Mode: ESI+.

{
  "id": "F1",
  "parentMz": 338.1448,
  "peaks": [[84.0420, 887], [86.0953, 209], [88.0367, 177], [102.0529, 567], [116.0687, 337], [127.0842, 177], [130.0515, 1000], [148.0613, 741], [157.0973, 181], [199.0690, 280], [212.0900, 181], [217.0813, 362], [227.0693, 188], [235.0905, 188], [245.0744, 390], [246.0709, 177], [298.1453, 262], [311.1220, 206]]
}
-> Small ions: 86.0953 C5H12N+. Often a marker: 86.0953 (leucine or isoleucine immonium); isomers are possible. No formula scored well. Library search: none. Elutes at 1.2 min.

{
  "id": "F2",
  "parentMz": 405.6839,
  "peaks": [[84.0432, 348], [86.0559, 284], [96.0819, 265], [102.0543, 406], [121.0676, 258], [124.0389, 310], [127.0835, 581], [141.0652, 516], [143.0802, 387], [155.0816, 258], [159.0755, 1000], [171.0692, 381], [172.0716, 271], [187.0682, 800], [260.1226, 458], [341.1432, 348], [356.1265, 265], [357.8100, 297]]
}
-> Small ions: 159.0755 C6H11N2O3+, 102.0543 C4H8NO2+. No formula scored well. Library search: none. Elutes at 1.3 min.

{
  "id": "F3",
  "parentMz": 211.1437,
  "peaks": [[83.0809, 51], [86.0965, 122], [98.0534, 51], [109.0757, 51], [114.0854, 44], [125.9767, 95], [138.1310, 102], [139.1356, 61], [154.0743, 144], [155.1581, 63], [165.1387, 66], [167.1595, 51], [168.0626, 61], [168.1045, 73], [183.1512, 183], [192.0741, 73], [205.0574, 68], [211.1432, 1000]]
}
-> Mass differences fit CH2O2 to 165.1387. Ion formula C11H19N2O2+; adduct and structure open. Elutes at 1.3 min.

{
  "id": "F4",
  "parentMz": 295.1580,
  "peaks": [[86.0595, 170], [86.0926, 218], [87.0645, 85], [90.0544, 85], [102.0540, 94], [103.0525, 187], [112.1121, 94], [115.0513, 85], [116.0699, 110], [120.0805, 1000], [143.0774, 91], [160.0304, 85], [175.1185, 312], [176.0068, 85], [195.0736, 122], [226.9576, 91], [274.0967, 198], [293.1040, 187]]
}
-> Small ions: 120.0805 C8H10N+, 102.0540 C4H8NO2+, 86.0595 C4H8NO+. Often a marker: 120.0805 (phenylalanine immonium); isomers are possible. No formula scored well. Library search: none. Elutes at 1.3 min.

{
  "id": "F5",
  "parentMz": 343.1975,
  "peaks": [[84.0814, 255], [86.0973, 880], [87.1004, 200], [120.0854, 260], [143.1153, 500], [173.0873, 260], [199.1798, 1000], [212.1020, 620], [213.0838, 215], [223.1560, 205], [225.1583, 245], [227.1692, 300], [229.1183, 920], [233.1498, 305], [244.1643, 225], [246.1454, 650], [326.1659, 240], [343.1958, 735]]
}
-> Best ion formula, uncertain: C15H27N4O5+. Elutes at 1.3 min.
Ranked candidates for C15H26N4O5 [M+H]+: Pro-Asn-Ile, CCC(C)C(NC(=O)C(CC(N)=O)NC(=O)C1CCCN1)C(=O)O: 15%; not listed: 85%

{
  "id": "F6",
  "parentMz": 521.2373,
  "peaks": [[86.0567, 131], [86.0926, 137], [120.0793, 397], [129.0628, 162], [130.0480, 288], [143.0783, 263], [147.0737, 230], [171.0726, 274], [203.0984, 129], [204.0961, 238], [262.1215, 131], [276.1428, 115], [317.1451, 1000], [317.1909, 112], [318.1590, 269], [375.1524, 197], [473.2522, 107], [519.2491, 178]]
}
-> Mass differences fit C8H13NO5 to 318.1590. Best ion formula, uncertain: C28H33N4O6+. This scan alone may not settle the call. Elutes at 1.3 min.
Ranked candidates for C14H16N2O3 [2M+H]+: cyclo(tyrosyl-prolyl), O=C1NC(Cc2ccc(O)cc2)C(=O)N2CCCC12: 30%; not listed: 70%

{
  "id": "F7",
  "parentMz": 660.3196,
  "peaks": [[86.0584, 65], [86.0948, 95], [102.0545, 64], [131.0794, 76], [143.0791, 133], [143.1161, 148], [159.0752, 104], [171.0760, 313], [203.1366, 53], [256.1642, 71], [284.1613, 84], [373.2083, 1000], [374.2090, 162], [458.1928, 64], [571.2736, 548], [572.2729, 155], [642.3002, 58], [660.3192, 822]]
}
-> Best ion formula, uncertain: C27H46N7O12+. Elutes at 1.4 min.

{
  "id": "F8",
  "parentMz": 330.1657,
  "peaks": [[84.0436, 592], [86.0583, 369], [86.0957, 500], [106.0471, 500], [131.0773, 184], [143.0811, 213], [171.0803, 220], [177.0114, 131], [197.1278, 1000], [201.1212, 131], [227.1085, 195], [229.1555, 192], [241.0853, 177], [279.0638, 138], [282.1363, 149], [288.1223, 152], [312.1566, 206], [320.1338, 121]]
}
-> Mass differences fit C5H7NO3 to 201.1212. Best ion formula, uncertain: C14H24N3O6+. Elutes at 1.4 min.

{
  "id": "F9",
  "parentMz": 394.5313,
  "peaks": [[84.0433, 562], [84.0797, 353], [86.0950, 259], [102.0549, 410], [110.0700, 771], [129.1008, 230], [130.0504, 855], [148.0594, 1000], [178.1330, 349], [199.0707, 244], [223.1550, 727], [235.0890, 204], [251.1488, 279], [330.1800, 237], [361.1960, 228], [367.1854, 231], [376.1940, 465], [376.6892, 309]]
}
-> Small ions: 102.0549 C4H8NO2+, 86.0950 C5H12N+, 84.0797 C5H10N+. Often a marker: 86.0950 (leucine or isoleucine immonium), 84.0797 (lysine or pipecolate immonium); isomers are possible. No formula scored well. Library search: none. Elutes at 1.4 min.

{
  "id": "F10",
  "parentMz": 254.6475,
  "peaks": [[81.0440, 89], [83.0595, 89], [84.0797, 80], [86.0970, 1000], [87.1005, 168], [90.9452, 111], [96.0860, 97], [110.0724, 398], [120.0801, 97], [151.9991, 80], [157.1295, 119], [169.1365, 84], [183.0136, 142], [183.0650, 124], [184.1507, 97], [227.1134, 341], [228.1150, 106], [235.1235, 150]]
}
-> No formula scored well. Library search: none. Elutes at 1.4 min.

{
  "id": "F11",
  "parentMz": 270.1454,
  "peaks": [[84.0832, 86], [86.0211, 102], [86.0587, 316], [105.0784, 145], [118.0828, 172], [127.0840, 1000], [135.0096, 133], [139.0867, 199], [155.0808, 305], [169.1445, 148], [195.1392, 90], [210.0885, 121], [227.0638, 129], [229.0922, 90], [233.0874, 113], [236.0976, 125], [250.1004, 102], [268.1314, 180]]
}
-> Best ion formula, uncertain: C12H20N3O4+. This scan alone may not settle the call. Elutes at 1.4 min.

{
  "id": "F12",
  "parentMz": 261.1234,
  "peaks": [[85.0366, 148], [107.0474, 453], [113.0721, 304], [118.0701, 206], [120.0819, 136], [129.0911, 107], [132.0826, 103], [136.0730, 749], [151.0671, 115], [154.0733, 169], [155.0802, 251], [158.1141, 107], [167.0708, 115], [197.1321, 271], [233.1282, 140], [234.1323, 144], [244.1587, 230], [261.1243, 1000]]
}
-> Mass differences fit CO to 233.1282. Ion formula C14H17N2O3+; adduct and structure open. Some main peaks are unassigned, so the spectrum may be mixed. Elutes at 1.4 min.

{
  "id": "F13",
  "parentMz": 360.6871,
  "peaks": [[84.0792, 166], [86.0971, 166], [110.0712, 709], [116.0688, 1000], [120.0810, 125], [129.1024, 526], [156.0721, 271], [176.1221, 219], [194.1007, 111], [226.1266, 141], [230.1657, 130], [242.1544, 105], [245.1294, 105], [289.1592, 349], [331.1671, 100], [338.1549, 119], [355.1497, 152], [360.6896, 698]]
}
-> Small ions: 120.0810 C8H10N+, 86.0971 C5H12N+. Often a marker: 86.0971 (leucine or isoleucine immonium); isomers are possible. No formula scored well. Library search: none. Elutes at 1.5 min.

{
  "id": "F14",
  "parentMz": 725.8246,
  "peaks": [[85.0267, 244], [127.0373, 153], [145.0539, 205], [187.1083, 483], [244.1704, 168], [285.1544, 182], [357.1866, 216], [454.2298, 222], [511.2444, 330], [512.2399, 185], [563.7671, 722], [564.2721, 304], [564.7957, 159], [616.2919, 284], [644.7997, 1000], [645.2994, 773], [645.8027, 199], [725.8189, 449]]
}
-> Mass differences fit C6H10O5 to 563.7671. No formula scored well. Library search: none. Elutes at 1.5 min.

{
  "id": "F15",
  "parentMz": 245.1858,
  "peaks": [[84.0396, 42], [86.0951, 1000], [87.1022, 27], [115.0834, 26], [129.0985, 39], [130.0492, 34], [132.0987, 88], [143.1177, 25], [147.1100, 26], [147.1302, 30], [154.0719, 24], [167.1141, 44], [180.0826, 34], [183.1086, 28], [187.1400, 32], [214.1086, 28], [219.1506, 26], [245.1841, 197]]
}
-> Ion C12H25N2O3+, likely [M+H]+ of C12H24N2O3; structure open. This scan alone may not settle the call. Elutes at 1.5 min.
Ranked candidates for C12H24N2O3 [M+H]+: 2-amino-6-(hexanoylamino)hexanoic acid, CCCCCC(=O)NCCCCC(N)C(=O)O: 7%; 6-amino-2-(hexanoylamino)hexanoic acid, CCCCCC(=O)NC(CCCCN)C(=O)O: 6%; 6-amino-2-(4-methylpentanoylamino)hexanoic acid, CC(C)CCC(=O)NC(CCCCN)C(=O)O (in silico): 3%; not listed: 84%

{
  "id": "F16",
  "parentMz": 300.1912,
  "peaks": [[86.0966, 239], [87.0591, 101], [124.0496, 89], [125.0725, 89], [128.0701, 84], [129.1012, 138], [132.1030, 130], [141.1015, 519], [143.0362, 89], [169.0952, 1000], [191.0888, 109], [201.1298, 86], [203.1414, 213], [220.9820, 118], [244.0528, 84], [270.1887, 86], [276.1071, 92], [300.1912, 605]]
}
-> Best ion formula, uncertain: C14H26N3O4+. Elutes at 1.5 min.

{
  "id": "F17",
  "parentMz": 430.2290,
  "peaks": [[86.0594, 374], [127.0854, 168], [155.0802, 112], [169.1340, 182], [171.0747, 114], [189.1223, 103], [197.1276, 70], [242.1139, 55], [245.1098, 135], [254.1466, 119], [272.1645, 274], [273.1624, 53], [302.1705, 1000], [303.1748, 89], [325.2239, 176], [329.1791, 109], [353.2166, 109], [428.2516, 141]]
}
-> Ion C18H32N5O7+, likely [M+H]+ of C18H31N5O7; structure open. Likely class: Carboxylic acids and derivatives. This scan alone may not settle the call. Elutes at 1.5 min.

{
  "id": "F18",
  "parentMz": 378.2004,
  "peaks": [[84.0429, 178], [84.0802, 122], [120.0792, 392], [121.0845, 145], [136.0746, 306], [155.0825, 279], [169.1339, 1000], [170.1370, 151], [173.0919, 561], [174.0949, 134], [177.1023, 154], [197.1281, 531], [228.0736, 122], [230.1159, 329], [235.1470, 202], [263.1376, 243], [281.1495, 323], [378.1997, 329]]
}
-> [M+H]+ of C19H27N3O5; a weak lead is Tyr-Val-Pro, CC(C)C(NC(=O)C(N)Cc1ccc(O)cc1)C(=O)N1CCCC1C(=O)O or something close to it. Likely class: Carboxylic acids and derivatives. This scan alone may not settle the call. Elutes at 1.5 min.
Ranked candidates for C19H27N3O5 [M+H]+: Tyr-Val-Pro, CC(C)C(NC(=O)C(N)Cc1ccc(O)cc1)C(=O)N1CCCC1C(=O)O: 56%; Val-Tyr-Pro, CC(C)C(N)C(=O)NC(Cc1ccc(O)cc1)C(=O)N1CCCC1C(=O)O: 9%; not listed: 35%

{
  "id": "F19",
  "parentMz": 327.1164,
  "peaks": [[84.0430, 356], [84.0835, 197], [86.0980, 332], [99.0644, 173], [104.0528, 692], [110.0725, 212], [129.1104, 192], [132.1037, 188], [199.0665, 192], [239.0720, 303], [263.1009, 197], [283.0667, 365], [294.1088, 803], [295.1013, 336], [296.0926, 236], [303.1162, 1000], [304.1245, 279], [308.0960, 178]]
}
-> Mass differences fit CH2O2 + H2O to 263.1009. No formula scored well. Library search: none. Elutes at 1.6 min.

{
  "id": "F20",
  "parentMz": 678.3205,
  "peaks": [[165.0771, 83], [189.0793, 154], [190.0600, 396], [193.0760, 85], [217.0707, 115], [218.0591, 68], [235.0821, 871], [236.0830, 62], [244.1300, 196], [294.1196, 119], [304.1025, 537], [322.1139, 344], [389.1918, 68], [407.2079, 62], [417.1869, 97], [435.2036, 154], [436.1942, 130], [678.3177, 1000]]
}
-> Best ion formula, uncertain: C29H44N9O10+. Elutes at 1.6 min.

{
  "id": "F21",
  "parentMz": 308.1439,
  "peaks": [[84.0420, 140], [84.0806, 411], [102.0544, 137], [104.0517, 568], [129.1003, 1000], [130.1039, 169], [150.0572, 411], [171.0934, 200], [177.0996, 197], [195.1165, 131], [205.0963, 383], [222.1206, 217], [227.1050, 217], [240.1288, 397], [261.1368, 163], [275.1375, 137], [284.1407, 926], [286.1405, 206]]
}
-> Small ions: 102.0544 C4H8NO2+, 84.0806 C5H10N+. Often a marker: 84.0806 (lysine or pipecolate immonium); isomers are possible. No formula scored well. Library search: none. Elutes at 1.6 min.

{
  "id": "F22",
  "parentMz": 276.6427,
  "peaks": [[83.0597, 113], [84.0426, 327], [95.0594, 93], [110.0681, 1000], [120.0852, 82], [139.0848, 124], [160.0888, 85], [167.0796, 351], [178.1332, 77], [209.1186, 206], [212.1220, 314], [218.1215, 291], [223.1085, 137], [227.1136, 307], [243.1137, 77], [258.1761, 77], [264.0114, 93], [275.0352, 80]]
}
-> No formula scored well. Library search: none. Elutes at 1.6 min.

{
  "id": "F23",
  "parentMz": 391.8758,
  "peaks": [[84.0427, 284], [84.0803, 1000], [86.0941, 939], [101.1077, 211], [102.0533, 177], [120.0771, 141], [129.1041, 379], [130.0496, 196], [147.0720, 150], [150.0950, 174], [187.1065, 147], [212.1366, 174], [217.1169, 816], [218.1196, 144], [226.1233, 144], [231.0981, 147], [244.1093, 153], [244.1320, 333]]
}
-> Small ions: 130.0496 C5H8NO3+, 101.1077 C5H13N2+, 84.0803 C5H10N+. Often a marker: 84.0803 (lysine or pipecolate immonium); isomers are possible. No formula scored well. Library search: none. Elutes at 1.7 min.

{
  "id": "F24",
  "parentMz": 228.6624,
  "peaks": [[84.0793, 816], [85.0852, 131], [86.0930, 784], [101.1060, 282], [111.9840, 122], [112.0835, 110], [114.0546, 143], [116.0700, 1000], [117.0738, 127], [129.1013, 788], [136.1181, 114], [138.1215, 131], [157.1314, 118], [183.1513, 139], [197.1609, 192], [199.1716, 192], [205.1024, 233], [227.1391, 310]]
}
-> No formula scored well. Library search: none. Elutes at 1.7 min.

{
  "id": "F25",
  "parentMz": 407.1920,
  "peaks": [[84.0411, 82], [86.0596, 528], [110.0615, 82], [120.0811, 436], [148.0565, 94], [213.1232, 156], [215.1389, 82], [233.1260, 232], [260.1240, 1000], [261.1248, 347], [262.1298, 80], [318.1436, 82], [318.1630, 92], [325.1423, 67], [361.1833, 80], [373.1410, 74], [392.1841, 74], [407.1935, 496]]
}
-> Ion C19H27N4O6+, likely [M+H]+ of C19H26N4O6; structure open. Elutes at 1.7 min.
Ranked candidates for C19H26N4O6 [M+H]+: NC(=O)CCC(NC(=O)C1CC(O)CN1C(=O)C(N)Cc1ccccc1)C(=O)O (in silico): 11%; NC(=O)CCC(NC(=O)C(Cc1ccccc1)NC(=O)C1CC(O)CN1)C(=O)O (in silico): 4%; not listed: 85%

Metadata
Species named by the depositors: Homo sapiens
Mass spectrometer: maXis
Sample: material: culture supernatant; strain: Escherichia coli MS 198-1; setting: aerobic; method: C18 reverse phase, positive ESI, maXis Impact HD; extract: SPE, 100% methanol elution; medium: brain heart infusion broth
Data set: HMP cultures full set
